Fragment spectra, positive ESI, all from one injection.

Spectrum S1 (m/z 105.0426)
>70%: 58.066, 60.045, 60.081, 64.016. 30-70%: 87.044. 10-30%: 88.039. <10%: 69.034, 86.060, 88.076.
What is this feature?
Ion formula C4H6N2Na+; adduct and structure open. Another ion of the same compound would help confirm this. Eluted at 5.6 min.

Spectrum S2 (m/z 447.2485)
>70%: 447.249 [precursor]. 30-70%: 134.982 [CH5NaO4P+], 151.076 [C9H11O2+], 313.274 [C19H37O3+], 430.345. 10-30%: 57.070 [C4H9+], 71.086 [C5H11+], 81.070 [C6H9+], 95.086 [C7H11+], 150.068 [C9H10O2+•], 165.091 [C10H13O2+], 191.107 [C12H15O2+]. <10%: 67.055 [C5H7+], 83.086 [C6H11+], 85.101 [C6H13+], 109.101 [C8H13+], 110.060, 166.095, 209.019 [C4H11NaO6P+], 314.277, 412.334, 431.349.
Annotation?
Likely formula C20H41O7P ([M+Na]+, ion C20H41NaO7P+). A better scan would help confirm this. Eluted at 5.6 min.
Candidates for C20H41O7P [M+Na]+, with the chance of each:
CCCCCCCCCCCCCCCC(=O)OCC(O)COP(=O)(O)OC (0.28)
something else (0.72)

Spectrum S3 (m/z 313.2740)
>70%: 313.274 [precursor]. 30-70%: 57.070 [C4H9+], 62.061, 71.086 [C5H11+], 76.076, 95.086 [C7H11+], 187.112. 10-30%: 57.034 [C3H5O+], 58.066, 69.070 [C5H9+], 81.070 [C6H9+], 83.086 [C6H11+], 85.101 [C6H13+], 97.101 [C7H13+], 109.101 [C8H13+], 185.097, 269.190, 296.295. <10%: 67.055 [C5H7+], 123.117 [C9H15+], 255.232 [C16H31O2+], 297.279.
What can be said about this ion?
Ion formula C19H37O3+; adduct and structure open. Likely class: Glycerolipids. Eluted at 5.6 min.

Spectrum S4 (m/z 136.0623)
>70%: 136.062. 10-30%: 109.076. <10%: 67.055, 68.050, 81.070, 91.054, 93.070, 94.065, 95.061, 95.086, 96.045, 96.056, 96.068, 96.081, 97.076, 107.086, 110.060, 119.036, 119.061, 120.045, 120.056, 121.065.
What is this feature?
Ion formula probably C5H6N5+. Eluted at 5.6 min.

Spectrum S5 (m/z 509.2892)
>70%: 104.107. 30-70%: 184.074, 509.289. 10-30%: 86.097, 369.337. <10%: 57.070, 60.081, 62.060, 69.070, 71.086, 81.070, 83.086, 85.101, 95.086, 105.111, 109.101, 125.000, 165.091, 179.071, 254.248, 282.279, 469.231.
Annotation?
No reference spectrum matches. No confident formula. By mass alone: 104.107 C5H14NO+, 95.086 C7H11+, 86.097 C5H12N+, 71.086 C5H11+, 57.070 C4H9+. Eluted at 5.6 min.

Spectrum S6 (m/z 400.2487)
>70%: 85.029 [C4H5O2+]. 10-30%: 60.081 [C3H10N+]. <10%: 57.070, 67.055, 69.070, 79.054, 81.070 [C6H9+], 83.086, 86.032, 91.054, 93.070, 95.086 [C7H11+], 102.055, 105.070, 109.101, 110.060, 120.081 [C8H10N+], 144.102, 166.087, 341.269, 359.167, 400.249 [precursor].
Annotation?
A weak lead: CAR 17:7, C24H33NO4, [M+H]+. Eluted at 5.6 min.

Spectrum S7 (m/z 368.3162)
>70%: 86.097 [C5H12N+], 132.102 [C6H14NO2+]. 10-30%: 72.081 [C4H10N+], 114.092 [C6H12NO+], 118.087 [C5H12NO2+]. <10%: 67.055, 69.070 [C5H9+], 81.070 [C6H9+], 83.086, 87.100, 95.086 [C7H11+], 109.101, 113.107, 121.102, 131.118, 133.106, 135.117, 136.043, 281.295, 282.279 [C18H36NO+], 322.311, 368.316 [precursor].
Identity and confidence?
A weak lead: FA 16:1 amide of leucine, C22H41NO3, [M+H]+. Eluted at 5.6 min.

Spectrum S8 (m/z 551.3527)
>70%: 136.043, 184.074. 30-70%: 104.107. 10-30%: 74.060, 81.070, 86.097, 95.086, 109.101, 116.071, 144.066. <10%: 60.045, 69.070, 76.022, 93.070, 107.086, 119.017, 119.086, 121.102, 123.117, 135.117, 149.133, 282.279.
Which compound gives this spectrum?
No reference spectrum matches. Ranked ion formulas (unconfirmed): C30H51N2O5S+ (100% of fragment height). By mass alone: 149.133 C11H17+, 144.066 C6H10NO3+, 123.117 C9H15+, 121.102 C9H13+, 119.086 C9H11+, 116.071 C5H10NO2+, 109.101 C8H13+, 107.086 C8H11+, 104.107 C5H14NO+, 95.086 C7H11+, 93.070 C7H9+, 86.097 C5H12N+, 81.070 C6H9+, 74.060 C3H8NO+, 69.070 C5H9+. Eluted at 5.6 min.

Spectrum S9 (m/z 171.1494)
>70%: 86.097 [C5H12N+], 89.071 [C3H9N2O+], 171.149 [precursor]. 30-70%: 72.045 [C3H6NO+]. 10-30%: 83.086 [C6H11+], 84.045 [C4H6NO+], 130.050, 130.087, 132.102. <10%: 55.055 [C4H7+], 59.061 [C2H7N2+], 70.065 [C4H8N+], 84.081 [C5H10N+], 109.101 [C8H13+], 112.076 [C6H10NO+], 113.071 [C5H9N2O+], 114.055, 125.071, 130.062, 131.086, 149.941, 153.066.
Identity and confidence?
Likely formula C9H18N2O ([M+H]+, ion C9H19N2O+). Eluted at 5.6 min.
Candidates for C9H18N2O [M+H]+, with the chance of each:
3-Cyclohexyl-1,1-dimethylurea, CN(C)C(=O)NC1CCCCC1 (0.44)
something else (0.56)

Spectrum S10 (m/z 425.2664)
>70%: 85.029 [C4H5O2+], 169.026 [C4H10O5P+]. 30-70%: 113.000 [CH6O4P+], 313.274 [C19H37O3+]. 10-30%: 57.070 [C4H9+], 71.086 [C5H11+], 81.070 [C6H9+], 95.086 [C7H11+], 165.091 [C10H13O2+]. <10%: 57.034, 60.081, 67.055 [C5H7+], 69.070 [C5H9+], 83.086 [C6H11+], 85.101 [C6H13+], 97.101 [C7H13+], 109.101 [C8H13+], 121.101, 123.117 [C9H15+], 135.117, 170.030, 314.277.
Which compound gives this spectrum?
Ion formula probably C20H42O7P+. Eluted at 5.6 min.
Candidates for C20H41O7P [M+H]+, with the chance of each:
CCCCCCCCCCCCCCCC(=O)OCC(O)COP(=O)(O)OC (0.47)
something else (0.53)

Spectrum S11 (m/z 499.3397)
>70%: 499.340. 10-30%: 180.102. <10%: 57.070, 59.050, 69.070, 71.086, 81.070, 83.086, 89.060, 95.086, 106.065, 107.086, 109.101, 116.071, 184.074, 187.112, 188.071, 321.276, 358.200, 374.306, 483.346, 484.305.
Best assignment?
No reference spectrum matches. Ranked ion formulas (unconfirmed): C26H47N2O7+ (100% of fragment height). By mass alone: 116.071 C5H10NO2+, 109.101 C8H13+, 107.086 C8H11+, 106.065 C7H8N+, 95.086 C7H11+, 89.060 C4H9O2+, 83.086 C6H11+, 81.070 C6H9+, 71.086 C5H11+, 69.070 C5H9+, 59.050 C3H7O+, 57.070 C4H9+. Eluted at 5.7 min.

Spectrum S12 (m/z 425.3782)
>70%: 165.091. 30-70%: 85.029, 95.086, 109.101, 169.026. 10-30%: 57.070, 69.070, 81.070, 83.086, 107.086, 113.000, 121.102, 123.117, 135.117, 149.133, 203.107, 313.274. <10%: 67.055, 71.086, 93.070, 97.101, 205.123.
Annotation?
Ion formula C30H49O+; adduct and structure open. A better scan would help confirm this. Some main peaks are unassigned, so the spectrum may be mixed. Eluted at 5.7 min.

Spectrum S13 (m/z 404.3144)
>70%: 120.081 [C8H10N+]. 30-70%: 166.087 [C9H12NO2+]. 10-30%: 165.091 [C10H13O2+]. <10%: 55.055, 57.070 [C4H9+], 67.055 [C5H7+], 69.070 [C5H9+], 71.086, 81.070 [C6H9+], 83.086, 91.054, 93.070, 95.086 [C7H11+], 107.086, 109.102 [C8H13+], 110.060, 121.085, 123.117, 149.060, 164.083, 167.090, 205.123.
What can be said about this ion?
Likely Phe-C16:0, CCCCCCCCCCCCCCCC(=O)NC(Cc1ccccc1)C(=O)O or a close isomer (C25H41NO3, [M+H]+). Eluted at 5.7 min.
Candidates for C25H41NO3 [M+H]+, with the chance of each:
Phe-C16:0, CCCCCCCCCCCCCCCC(=O)NC(Cc1ccccc1)C(=O)O (0.84)
something else (0.16)

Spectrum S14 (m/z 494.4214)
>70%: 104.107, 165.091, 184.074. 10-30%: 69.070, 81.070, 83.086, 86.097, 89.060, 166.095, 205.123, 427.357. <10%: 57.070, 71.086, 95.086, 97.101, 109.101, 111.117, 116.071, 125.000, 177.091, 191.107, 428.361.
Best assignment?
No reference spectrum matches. No confident formula. By mass alone: 116.071 C5H10NO2+, 111.117 C8H15+, 109.101 C8H13+, 104.107 C5H14NO+, 97.101 C7H13+, 95.086 C7H11+, 89.060 C4H9O2+, 86.097 C5H12N+, 83.086 C6H11+, 81.070 C6H9+, 71.086 C5H11+, 69.070 C5H9+, 57.070 C4H9+. Eluted at 5.7 min.

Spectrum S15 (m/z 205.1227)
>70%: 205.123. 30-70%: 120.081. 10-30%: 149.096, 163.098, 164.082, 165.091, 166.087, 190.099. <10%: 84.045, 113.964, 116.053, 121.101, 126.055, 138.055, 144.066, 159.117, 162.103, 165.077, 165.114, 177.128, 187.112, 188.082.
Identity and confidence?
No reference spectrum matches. No confident formula. Neutral losses: H2O to 187.112, CO to 177.128, CH2O2 to 159.117. By mass alone: 159.117 C12H15+, 121.101 C9H13+. Eluted at 5.7 min.

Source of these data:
Sample origin: Mus musculus
Mass spectrometer: Q-Exactive
Study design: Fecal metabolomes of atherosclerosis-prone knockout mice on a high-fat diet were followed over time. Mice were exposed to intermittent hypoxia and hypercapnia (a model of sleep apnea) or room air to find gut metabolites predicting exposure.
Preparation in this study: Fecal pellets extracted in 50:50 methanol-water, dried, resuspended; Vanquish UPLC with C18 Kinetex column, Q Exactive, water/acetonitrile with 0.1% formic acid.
Material: feces
Dataset: assorted dataset
Accession: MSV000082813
